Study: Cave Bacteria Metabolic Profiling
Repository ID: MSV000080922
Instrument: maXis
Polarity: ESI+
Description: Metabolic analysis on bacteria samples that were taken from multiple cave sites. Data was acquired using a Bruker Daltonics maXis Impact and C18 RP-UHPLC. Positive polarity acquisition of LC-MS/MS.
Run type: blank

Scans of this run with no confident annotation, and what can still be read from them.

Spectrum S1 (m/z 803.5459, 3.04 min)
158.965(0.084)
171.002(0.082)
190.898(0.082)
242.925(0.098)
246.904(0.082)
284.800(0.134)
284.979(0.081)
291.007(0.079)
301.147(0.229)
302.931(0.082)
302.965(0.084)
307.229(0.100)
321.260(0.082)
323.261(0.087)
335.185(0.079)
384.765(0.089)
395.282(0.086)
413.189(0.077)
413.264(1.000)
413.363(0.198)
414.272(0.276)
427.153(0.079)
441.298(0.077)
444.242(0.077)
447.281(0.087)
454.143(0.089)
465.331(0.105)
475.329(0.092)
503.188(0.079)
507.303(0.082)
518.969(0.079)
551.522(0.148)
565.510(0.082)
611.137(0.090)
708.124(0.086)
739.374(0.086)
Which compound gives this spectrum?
Tentative composition C48H76NaO8+. A better scan would help confirm this. Confidence 0.76.

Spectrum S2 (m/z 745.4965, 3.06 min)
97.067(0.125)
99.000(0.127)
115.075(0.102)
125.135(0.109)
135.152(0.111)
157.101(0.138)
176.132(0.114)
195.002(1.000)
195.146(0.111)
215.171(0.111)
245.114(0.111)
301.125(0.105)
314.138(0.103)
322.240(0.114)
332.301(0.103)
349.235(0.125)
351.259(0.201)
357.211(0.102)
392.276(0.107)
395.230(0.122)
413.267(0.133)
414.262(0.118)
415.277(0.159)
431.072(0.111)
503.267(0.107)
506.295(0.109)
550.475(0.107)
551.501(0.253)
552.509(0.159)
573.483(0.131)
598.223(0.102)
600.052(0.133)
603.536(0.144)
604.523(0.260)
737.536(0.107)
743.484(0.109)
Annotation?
Tentative composition C38H75NaO10P+.

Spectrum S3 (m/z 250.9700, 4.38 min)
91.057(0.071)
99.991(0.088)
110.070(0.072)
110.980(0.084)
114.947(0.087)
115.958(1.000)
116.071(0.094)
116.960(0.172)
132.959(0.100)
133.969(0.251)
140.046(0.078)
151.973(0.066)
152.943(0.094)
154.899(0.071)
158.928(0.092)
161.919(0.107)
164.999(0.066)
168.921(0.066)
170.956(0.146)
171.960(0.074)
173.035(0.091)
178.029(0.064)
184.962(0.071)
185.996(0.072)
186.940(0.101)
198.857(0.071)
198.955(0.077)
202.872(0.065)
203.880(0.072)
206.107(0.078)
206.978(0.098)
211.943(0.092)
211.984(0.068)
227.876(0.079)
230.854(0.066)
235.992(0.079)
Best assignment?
Not annotated.

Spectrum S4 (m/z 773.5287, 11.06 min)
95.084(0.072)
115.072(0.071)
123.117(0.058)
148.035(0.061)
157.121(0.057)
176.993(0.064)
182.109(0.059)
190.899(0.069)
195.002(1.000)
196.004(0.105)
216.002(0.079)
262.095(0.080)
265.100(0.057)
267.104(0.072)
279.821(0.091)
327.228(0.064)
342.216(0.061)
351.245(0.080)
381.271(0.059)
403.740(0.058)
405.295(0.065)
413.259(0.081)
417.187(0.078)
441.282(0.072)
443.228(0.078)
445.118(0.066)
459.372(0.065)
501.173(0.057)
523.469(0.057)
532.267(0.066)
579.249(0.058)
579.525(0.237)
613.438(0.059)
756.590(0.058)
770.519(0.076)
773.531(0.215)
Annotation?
Likely formula C40H79O10P ([M+Na]+, ion C40H79NaO10P+). Confidence 0.74.

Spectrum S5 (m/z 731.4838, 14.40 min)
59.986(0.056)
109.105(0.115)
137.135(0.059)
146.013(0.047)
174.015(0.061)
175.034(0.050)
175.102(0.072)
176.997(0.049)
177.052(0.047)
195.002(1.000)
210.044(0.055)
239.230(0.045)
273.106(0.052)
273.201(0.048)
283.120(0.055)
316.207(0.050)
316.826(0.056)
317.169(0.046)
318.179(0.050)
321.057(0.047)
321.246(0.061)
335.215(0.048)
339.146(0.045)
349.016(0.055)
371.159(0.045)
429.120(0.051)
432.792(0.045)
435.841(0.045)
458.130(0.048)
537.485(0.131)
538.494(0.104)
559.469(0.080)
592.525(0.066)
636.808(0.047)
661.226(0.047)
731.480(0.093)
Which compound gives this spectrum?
Tentative composition C37H73NaO10P+.

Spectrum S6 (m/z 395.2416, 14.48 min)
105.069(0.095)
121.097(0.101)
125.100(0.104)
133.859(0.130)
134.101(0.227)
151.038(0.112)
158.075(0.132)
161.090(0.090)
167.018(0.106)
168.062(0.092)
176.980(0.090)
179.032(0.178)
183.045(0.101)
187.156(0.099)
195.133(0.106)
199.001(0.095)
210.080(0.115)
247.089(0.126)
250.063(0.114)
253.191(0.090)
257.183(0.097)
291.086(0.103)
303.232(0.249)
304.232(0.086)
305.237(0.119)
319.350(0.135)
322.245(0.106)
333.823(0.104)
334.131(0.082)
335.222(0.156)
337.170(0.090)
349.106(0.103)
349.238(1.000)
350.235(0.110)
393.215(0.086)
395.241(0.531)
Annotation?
Precursor loses CH2O2 to 349.238, C2H4O2 to 335.222.
